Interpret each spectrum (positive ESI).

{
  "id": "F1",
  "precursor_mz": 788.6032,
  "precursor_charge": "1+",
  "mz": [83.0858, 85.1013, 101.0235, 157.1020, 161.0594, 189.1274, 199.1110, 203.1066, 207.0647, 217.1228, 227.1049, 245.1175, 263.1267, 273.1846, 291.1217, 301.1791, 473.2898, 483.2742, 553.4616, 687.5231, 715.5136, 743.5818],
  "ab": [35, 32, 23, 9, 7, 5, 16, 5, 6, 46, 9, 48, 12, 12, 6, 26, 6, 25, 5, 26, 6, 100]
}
Precursor loses CH3NO to 743.5818. Fragments with one fitting formula: 157.1020 C12H13+, 101.0235 C4H5O3+, 85.1013 C6H13+, 83.0858 C6H11+. No formula scored well. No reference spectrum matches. RT 7.2 min.

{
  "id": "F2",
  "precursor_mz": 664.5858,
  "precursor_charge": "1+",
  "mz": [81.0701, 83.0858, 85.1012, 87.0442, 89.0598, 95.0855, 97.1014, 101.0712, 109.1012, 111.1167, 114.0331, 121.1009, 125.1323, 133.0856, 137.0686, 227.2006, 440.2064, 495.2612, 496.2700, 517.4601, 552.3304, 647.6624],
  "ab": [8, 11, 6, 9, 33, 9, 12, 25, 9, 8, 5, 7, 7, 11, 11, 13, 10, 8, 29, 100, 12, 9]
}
Fragments with one fitting formula: 101.0712 C4H9N2O+, 97.1014 C7H13+, 89.0598 C4H9O2+, 87.0442 C4H7O2+, 83.0858 C6H11+. No formula scored well. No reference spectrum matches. RT 7.2 min.

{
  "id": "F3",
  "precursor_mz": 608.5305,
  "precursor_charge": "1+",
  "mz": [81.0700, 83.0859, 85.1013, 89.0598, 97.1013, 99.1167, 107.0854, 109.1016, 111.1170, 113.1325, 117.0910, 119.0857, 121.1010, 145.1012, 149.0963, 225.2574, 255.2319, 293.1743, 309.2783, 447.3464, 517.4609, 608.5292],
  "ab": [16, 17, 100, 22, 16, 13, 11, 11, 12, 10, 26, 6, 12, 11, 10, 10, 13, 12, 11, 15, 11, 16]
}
Fragments with one fitting formula: 97.1013 C7H13+, 89.0598 C4H9O2+, 85.1013 C6H13+, 83.0859 C6H11+, 81.0700 C6H9+. No formula scored well. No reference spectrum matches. RT 7.2 min.

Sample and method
Sample origin: Amycolatopsis
Mass spectrometer: Q-Exactive
Study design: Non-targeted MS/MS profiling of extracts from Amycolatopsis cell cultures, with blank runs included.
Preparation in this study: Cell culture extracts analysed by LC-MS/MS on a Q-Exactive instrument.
Method: Q-Exactive LC-MS/MS
Material: cell culture extract
Data set: Amycolatopsis Extracts
Keywords: Amycolatopsis, LC-MS/MS, extracts
Repository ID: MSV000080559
